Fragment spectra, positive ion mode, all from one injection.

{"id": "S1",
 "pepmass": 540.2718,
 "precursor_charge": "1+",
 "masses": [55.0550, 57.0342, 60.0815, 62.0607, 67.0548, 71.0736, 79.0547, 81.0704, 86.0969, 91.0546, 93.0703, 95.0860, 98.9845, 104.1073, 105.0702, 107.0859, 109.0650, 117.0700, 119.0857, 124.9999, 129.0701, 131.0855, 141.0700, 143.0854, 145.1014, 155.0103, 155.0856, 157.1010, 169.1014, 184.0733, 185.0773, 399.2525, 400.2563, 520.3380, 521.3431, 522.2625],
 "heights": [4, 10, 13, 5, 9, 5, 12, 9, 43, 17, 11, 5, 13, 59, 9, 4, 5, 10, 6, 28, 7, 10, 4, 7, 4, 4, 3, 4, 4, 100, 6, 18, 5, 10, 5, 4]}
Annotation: Candidate ion formulas, none certain: C27H43NO8P+ (score 0.68, explains 96%). Top candidate: [M+H]+ of C27H42NO8P. Under C27H43NO8P+: peaks explained: 522.2625 C27H41NO7P+, 184.0733 C5H15NO4P+, 169.1014 C13H13+, 157.1010 C12H13+, 155.0103 C3H8O5P+, 143.0854 C11H11+, 141.0700 C11H9+, 131.0855 C10H11+, 129.0701 C10H9+, 124.9999 C2H6O4P+, 119.0857 C9H11+, 117.0700 C9H9+, 109.0650 C7H9O+, 105.0702 C8H9+, 104.1073 C5H14NO+, 98.9845 H4O4P+, 95.0860 C7H11+, 93.0703 C7H9+, 91.0546 C7H7+, 86.0969 C5H12N+, 81.0704 C6H9+, 79.0547 C6H7+, 67.0548 C5H7+, 62.0607 C2H8NO+, 60.0815 C3H10N+, 57.0342 C3H5O+. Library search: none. Elutes at 159 s.

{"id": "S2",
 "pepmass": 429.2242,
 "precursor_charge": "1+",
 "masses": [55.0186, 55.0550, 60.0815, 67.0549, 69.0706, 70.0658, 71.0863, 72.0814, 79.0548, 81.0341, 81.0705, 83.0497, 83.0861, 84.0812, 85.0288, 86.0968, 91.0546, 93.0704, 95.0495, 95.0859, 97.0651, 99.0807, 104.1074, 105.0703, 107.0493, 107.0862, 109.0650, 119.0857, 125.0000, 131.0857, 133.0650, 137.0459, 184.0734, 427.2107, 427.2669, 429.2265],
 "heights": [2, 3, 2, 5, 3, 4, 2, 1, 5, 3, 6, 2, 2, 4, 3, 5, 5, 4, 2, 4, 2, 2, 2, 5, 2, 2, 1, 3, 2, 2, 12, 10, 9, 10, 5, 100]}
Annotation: Fragments with one fitting formula: 131.0857 C10H11+, 119.0857 C9H11+, 107.0862 C8H11+, 105.0703 C8H9+, 104.1074 C5H14NO+, 99.0807 C6H11O+, 97.0651 C6H9O+, 95.0859 C7H11+, 95.0495 C6H7O+, 93.0704 C7H9+, 91.0546 C7H7+, 86.0968 C5H12N+, 85.0288 C4H5O2+, 84.0812 C5H10N+, 83.0861 C6H11+, 83.0497 C5H7O+, 81.0705 C6H9+, 81.0341 C5H5O+, 79.0548 C6H7+, 72.0814 C4H10N+, 71.0863 C5H11+, 70.0658 C4H8N+, 69.0706 C5H9+, 67.0549 C5H7+, 60.0815 C3H10N+, 55.0550 C4H7+, 55.0186 C3H3O+. No confident formula. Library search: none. Elutes at 158 s.

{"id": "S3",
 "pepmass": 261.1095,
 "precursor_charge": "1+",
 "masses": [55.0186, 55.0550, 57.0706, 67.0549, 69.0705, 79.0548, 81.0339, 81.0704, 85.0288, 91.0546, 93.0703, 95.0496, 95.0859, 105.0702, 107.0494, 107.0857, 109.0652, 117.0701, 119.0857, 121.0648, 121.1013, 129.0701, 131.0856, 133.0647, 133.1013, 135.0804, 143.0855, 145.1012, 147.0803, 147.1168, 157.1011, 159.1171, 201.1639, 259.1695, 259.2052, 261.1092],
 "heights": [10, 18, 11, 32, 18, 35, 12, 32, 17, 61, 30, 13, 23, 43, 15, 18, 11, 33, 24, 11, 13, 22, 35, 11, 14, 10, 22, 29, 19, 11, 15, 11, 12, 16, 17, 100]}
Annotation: Ion C13H18NaO4+, likely [M+Na]+ of C13H18O4; structure open. This ion alone may not settle the call. Elutes at 155 s.
Assigned peaks: 261.1092 precursor | 159.1171 C12H15+ loss of CH3NaO4 | 157.1011 C12H13+ loss of CH5NaO4 | 147.1168 C11H15+ loss of C2H3NaO4 | 147.0803 C10H11O+ loss of C3H7NaO3 | 145.1012 C11H13+ loss of C2H5NaO4 | 143.0855 C11H11+ loss of C2H7NaO4 | 135.0804 C9H11O+ loss of C4H7NaO3 | 133.1013 C10H13+ loss of C3H5NaO4 | 133.0647 C9H9O+ loss of C4H9NaO3 | 131.0856 C10H11+ loss of C3H7NaO4 | 129.0701 C10H9+ loss of C3H9NaO4 | 121.1013 C9H13+ loss of C4H5NaO4 | 121.0648 C8H9O+ loss of C5H9NaO3 | 119.0857 C9H11+ loss of C4H7NaO4 | 117.0701 C9H9+ loss of C4H9NaO4 | 109.0652 C7H9O+ loss of C6H9NaO3 | 107.0857 C8H11+ loss of C5H7NaO4 | 107.0494 C7H7O+ loss of C6H11NaO3 | 105.0702 C8H9+ loss of C5H9NaO4 | 95.0859 C7H11+ loss of C6H7NaO4 | 95.0496 C6H7O+ loss of C7H11NaO3 | 93.0703 C7H9+ loss of C6H9NaO4 | 91.0546 C7H7+ loss of C6H11NaO4 | 85.0288 C4H5O2+ loss of C9H13NaO2 | 81.0704 C6H9+ loss of C7H9NaO4 | 81.0339 C5H5O+ loss of C8H13NaO3 | 79.0548 C6H7+ loss of C7H11NaO4 | 69.0705 C5H9+ loss of C8H9NaO4 | 67.0549 C5H7+ loss of C8H11NaO4 | 57.0706 C4H9+ | 55.0550 C4H7+ | 55.0186 C3H3O+

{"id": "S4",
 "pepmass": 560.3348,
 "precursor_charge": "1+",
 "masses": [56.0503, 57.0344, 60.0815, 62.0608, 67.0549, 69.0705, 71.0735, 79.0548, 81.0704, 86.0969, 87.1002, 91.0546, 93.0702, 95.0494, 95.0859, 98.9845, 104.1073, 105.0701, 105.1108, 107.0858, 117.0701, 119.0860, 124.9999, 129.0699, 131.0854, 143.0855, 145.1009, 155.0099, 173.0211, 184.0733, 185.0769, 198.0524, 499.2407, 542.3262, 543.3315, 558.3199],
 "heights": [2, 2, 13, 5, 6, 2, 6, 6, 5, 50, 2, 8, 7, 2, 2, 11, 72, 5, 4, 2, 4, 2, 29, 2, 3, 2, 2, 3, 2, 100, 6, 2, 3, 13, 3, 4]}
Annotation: Ion C28H51NO8P+, likely [M+H]+ of C28H50NO8P; structure open. Elutes at 159 s.
Assigned peaks: 542.3262 C28H49NO7P+ loss of H2O | 184.0733 C5H15NO4P+ | 124.9999 C2H6O4P+ | 117.0701 C9H9+ | 105.0701 C8H9+ | 104.1073 C5H14NO+ | 98.9845 H4O4P+ | 93.0702 C7H9+ | 91.0546 C7H7+ | 86.0969 C5H12N+ | 81.0704 C6H9+ | 79.0548 C6H7+ | 67.0549 C5H7+ | 62.0608 C2H8NO+ | 60.0815 C3H10N+

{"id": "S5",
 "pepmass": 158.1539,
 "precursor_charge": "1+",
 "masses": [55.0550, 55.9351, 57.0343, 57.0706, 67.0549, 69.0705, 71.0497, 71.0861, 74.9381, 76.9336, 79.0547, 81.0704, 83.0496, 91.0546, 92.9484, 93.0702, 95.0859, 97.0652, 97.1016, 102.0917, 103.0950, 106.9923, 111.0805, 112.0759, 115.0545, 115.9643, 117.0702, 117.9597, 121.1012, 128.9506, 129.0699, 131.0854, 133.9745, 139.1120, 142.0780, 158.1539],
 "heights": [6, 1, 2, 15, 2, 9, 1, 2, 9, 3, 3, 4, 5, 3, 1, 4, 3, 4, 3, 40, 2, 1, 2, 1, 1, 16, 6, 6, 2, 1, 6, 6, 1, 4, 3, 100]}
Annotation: Ion C9H20NO+, likely [M+H]+ of C9H19NO; structure open. Elutes at 158 s.
Assigned peaks: 158.1539 precursor | 102.0917 C5H12NO+ loss of C4H8 | 97.1016 C7H13+ loss of C2H7NO | 95.0859 C7H11+ loss of C2H9NO | 83.0496 C5H7O+ loss of C4H13N | 81.0704 C6H9+ loss of C3H11NO | 79.0547 C6H7+ loss of C3H13NO | 69.0705 C5H9+ loss of C4H11NO | 67.0549 C5H7+ loss of C4H13NO | 57.0706 C4H9+ loss of C5H11NO | 55.0550 C4H7+ loss of C5H13NO

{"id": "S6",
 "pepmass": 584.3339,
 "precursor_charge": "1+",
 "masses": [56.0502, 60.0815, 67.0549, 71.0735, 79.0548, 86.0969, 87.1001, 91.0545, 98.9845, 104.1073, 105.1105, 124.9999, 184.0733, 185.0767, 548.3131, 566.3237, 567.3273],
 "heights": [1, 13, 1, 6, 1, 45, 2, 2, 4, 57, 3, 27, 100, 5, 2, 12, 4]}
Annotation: A weak lead: LPC 22:6;O, C30H50NO8P, [M+H]+. Elutes at 157 s.
Assigned peaks: 566.3237 C30H49NO7P+ loss of H2O | 184.0733 C5H15NO4P+ | 124.9999 C2H6O4P+ | 104.1073 C5H14NO+ | 86.0969 C5H12N+ | 60.0815 C3H10N+

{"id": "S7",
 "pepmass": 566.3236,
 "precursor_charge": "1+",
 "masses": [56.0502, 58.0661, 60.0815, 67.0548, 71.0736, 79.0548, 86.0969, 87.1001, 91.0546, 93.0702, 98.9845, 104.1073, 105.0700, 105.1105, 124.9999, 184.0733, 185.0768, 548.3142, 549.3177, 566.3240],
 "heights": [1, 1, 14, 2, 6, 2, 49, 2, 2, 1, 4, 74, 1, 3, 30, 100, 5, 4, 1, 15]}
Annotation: A weak lead: PC 22:5, C30H50NO8P, [M+H-H2O]+. Elutes at 158 s.
Assigned peaks: 566.3240 precursor | 184.0733 C5H15NO4P+ | 124.9999 C2H6O4P+ | 104.1073 C5H14NO+ | 98.9845 H4O4P+ | 86.0969 C5H12N+ | 60.0815 C3H10N+

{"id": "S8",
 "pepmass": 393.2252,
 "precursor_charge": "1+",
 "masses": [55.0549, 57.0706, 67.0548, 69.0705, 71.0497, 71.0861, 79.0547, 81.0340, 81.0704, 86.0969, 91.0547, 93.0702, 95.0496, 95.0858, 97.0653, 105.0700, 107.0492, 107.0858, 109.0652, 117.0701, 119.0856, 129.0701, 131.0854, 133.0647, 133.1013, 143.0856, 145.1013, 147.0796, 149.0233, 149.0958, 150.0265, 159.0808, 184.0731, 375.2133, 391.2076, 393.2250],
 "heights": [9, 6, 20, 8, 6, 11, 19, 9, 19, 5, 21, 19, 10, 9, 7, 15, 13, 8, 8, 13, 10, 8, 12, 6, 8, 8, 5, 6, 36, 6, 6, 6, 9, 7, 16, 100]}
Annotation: Fragments with one fitting formula: 145.1013 C11H13+, 143.0856 C11H11+, 133.1013 C10H13+, 131.0854 C10H11+, 129.0701 C10H9+, 119.0856 C9H11+, 117.0701 C9H9+, 109.0652 C7H9O+, 107.0858 C8H11+, 105.0700 C8H9+, 97.0653 C6H9O+, 95.0858 C7H11+, 95.0496 C6H7O+, 93.0702 C7H9+, 91.0547 C7H7+, 86.0969 C5H12N+, 81.0704 C6H9+, 81.0340 C5H5O+, 79.0547 C6H7+, 71.0861 C5H11+, 71.0497 C4H7O+, 69.0705 C5H9+, 67.0548 C5H7+, 57.0706 C4H9+, 55.0549 C4H7+. No confident formula. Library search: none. Elutes at 157 s.

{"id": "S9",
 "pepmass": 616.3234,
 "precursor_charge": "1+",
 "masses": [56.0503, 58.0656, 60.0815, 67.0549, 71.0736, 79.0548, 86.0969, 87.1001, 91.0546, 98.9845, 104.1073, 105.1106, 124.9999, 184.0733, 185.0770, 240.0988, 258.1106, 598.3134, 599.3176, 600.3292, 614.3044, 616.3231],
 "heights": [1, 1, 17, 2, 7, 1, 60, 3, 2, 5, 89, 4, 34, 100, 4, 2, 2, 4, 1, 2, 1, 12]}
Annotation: A weak lead: LPC 22:6;O3, C30H50NO10P, [M+H]+. Elutes at 155 s.
Assigned peaks: 616.3231 precursor | 184.0733 C5H15NO4P+ | 124.9999 C2H6O4P+ | 104.1073 C5H14NO+ | 98.9845 H4O4P+ | 86.0969 C5H12N+ | 60.0815 C3H10N+

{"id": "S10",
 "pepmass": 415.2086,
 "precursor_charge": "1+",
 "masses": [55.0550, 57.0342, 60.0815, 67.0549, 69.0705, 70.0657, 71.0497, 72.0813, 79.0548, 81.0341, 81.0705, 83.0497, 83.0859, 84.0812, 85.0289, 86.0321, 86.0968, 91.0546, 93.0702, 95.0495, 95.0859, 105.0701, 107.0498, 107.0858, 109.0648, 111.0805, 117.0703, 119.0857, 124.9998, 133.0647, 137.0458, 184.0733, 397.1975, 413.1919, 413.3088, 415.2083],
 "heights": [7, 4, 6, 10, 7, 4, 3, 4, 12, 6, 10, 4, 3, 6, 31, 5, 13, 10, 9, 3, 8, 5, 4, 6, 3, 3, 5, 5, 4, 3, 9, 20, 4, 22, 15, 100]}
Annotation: Fragments with one fitting formula: 119.0857 C9H11+, 117.0703 C9H9+, 107.0858 C8H11+, 107.0498 C7H7O+, 105.0701 C8H9+, 95.0859 C7H11+, 95.0495 C6H7O+, 93.0702 C7H9+, 91.0546 C7H7+, 86.0968 C5H12N+, 85.0289 C4H5O2+, 84.0812 C5H10N+, 83.0859 C6H11+, 83.0497 C5H7O+, 81.0705 C6H9+, 81.0341 C5H5O+, 79.0548 C6H7+, 72.0813 C4H10N+, 71.0497 C4H7O+, 70.0657 C4H8N+, 69.0705 C5H9+, 67.0549 C5H7+, 60.0815 C3H10N+, 57.0342 C3H5O+, 55.0550 C4H7+. Candidate ion formulas, none certain: C19H31N2O8+ (score 0.16, explains 86%). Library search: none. Elutes at 159 s.

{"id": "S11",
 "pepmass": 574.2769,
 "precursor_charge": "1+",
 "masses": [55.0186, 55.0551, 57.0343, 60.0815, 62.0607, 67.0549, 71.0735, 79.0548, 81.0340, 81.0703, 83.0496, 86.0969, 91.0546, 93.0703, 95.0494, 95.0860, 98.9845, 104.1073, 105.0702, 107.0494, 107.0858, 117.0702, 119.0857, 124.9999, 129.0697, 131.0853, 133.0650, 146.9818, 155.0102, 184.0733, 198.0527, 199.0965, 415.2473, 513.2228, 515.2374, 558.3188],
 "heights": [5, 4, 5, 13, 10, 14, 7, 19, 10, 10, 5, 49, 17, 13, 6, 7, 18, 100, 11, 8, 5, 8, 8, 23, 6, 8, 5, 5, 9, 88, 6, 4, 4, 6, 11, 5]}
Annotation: Fragments with one fitting formula: 131.0853 C10H11+, 129.0697 C10H9+, 119.0857 C9H11+, 117.0702 C9H9+, 107.0858 C8H11+, 107.0494 C7H7O+, 105.0702 C8H9+, 104.1073 C5H14NO+, 95.0860 C7H11+, 95.0494 C6H7O+, 93.0703 C7H9+, 91.0546 C7H7+, 86.0969 C5H12N+, 81.0703 C6H9+, 81.0340 C5H5O+, 79.0548 C6H7+, 67.0549 C5H7+, 62.0607 C2H8NO+, 60.0815 C3H10N+. No confident formula. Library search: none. Elutes at 155 s.

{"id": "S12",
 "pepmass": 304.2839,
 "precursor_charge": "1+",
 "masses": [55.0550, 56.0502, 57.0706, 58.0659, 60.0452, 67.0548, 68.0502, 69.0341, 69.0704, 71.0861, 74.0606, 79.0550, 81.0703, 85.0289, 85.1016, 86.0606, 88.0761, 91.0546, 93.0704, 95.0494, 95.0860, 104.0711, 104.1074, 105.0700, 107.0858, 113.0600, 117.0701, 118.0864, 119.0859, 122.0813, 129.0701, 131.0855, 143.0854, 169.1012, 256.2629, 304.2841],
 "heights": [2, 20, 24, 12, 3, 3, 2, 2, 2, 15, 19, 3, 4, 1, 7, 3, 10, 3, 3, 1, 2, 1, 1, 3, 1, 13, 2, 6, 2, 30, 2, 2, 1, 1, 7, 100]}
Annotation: Ion C17H38NO3+, likely [M+H]+ of C17H37NO3; structure open. Elutes at 159 s.
Assigned peaks: 304.2841 precursor | 256.2629 C16H34NO+ loss of CH4O2 | 122.0813 C4H12NO3+ loss of C13H26 | 119.0859 C9H11+ loss of C8H27NO3 | 118.0864 C5H12NO2+ loss of C12H26O | 113.0600 C6H9O2+ loss of C11H29NO | 107.0858 C8H11+ loss of C9H27NO3 | 105.0700 C8H9+ loss of C9H29NO3 | 104.1074 C5H14NO+ | 104.0711 C4H10NO2+ | 95.0860 C7H11+ | 95.0494 C6H7O+ | 93.0704 C7H9+ | 91.0546 C7H7+ | 88.0761 C4H10NO+ | 86.0606 C4H8NO+ | 85.1016 C6H13+ | 85.0289 C4H5O2+ | 81.0703 C6H9+ | 79.0550 C6H7+ | 74.0606 C3H8NO+ | 71.0861 C5H11+ | 69.0704 C5H9+ | 69.0341 C4H5O+ | 68.0502 C4H6N+ | 67.0548 C5H7+ | 60.0452 C2H6NO+ | 58.0659 C3H8N+ | 57.0706 C4H9+ | 56.0502 C3H6N+ | 55.0550 C4H7+
Possible structures for C17H37NO3 [M+H]+ (probability): N,N-bis(2-hydroxyethyl)tridecan-1-amine oxide, CCCCCCCCCCCCC[N+]([O-])(CCO)CCO, p=0.49 | something else, p=0.51

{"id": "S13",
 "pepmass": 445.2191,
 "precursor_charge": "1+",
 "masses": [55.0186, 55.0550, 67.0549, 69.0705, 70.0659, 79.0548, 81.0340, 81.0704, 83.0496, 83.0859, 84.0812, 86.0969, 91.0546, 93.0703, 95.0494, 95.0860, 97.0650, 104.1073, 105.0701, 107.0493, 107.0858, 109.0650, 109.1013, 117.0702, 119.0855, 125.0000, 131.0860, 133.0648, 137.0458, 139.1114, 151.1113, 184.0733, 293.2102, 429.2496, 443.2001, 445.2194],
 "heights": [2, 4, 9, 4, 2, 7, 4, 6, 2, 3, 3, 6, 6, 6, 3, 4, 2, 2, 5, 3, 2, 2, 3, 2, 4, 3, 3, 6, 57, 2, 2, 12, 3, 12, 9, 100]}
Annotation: Tentative composition C23H34NaO7+. This ion alone may not settle the call. Elutes at 157 s.
Assigned peaks: 445.2194 precursor | 293.2102 C16H30NaO3+ loss of C7H4O4 | 184.0733 C9H12O4+• | 137.0458 C4H9O5+ | 133.0648 C9H9O+ | 131.0860 C10H11+ | 119.0855 C9H11+ | 109.1013 C8H13+ | 107.0858 C8H11+ | 107.0493 C7H7O+ | 105.0701 C8H9+ | 95.0860 C7H11+ | 95.0494 C6H7O+ | 93.0703 C7H9+ | 91.0546 C7H7+ | 83.0859 C6H11+ | 83.0496 C5H7O+ | 81.0704 C6H9+ | 81.0340 C5H5O+ | 79.0548 C6H7+ | 69.0705 C5H9+ | 67.0549 C5H7+ | 55.0550 C4H7+

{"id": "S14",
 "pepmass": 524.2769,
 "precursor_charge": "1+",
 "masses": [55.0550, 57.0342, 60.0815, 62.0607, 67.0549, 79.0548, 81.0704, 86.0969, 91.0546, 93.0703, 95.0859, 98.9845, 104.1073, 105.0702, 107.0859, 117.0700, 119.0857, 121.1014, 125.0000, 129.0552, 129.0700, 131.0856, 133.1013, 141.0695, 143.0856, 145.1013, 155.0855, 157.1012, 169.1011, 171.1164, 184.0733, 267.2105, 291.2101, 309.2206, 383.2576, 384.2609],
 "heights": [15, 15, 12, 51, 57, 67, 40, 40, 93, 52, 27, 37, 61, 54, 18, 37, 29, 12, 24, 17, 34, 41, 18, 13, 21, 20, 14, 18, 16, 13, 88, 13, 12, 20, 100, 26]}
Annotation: Candidate ion formulas, none certain: C27H43NO7P+ (score 0.57, explains 96%). Top candidate: [M+H]+ of C27H42NO7P. Under C27H43NO7P+: fragment formulas: 267.2105 C20H27+, 184.0733 C5H15NO4P+, 171.1164 C13H15+, 169.1011 C13H13+, 157.1012 C12H13+, 155.0855 C12H11+, 145.1013 C11H13+, 143.0856 C11H11+, 141.0695 C11H9+, 133.1013 C10H13+, 131.0856 C10H11+, 129.0700 C10H9+, 129.0552 C6H9O3+, 125.0000 C2H6O4P+, 121.1014 C9H13+, 119.0857 C9H11+, 117.0700 C9H9+, 107.0859 C8H11+, 105.0702 C8H9+, 104.1073 C5H14NO+, 98.9845 H4O4P+, 95.0859 C7H11+, 93.0703 C7H9+, 91.0546 C7H7+, 86.0969 C5H12N+, 81.0704 C6H9+, 79.0548 C6H7+, 67.0549 C5H7+, 62.0607 C2H8NO+, 60.0815 C3H10N+, 57.0342 C3H5O+, 55.0550 C4H7+. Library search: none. Elutes at 157 s.

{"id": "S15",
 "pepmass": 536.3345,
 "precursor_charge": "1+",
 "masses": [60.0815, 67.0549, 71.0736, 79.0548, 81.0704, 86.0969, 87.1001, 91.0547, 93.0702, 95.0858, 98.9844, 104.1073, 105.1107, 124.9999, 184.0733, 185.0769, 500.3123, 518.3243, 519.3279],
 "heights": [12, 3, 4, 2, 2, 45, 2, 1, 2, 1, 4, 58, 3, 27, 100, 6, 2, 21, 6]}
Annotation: Ion C26H51NO8P+, likely [M+H]+ of C26H50NO8P; structure open. Elutes at 157 s.
Assigned peaks: 518.3243 C26H49NO7P+ loss of H2O | 184.0733 C5H15NO4P+ | 124.9999 C2H6O4P+ | 104.1073 C5H14NO+ | 86.0969 C5H12N+ | 60.0815 C3H10N+

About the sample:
Species: Mus musculus
Mass spectrometer: Q Exactive
Method: C8 column, positive mode, Q Exactive
Latitude and longitude as deposited: 35.19 N, 97.44 W
Extract: methanol-water (1:1)
Material: heart slices
Study: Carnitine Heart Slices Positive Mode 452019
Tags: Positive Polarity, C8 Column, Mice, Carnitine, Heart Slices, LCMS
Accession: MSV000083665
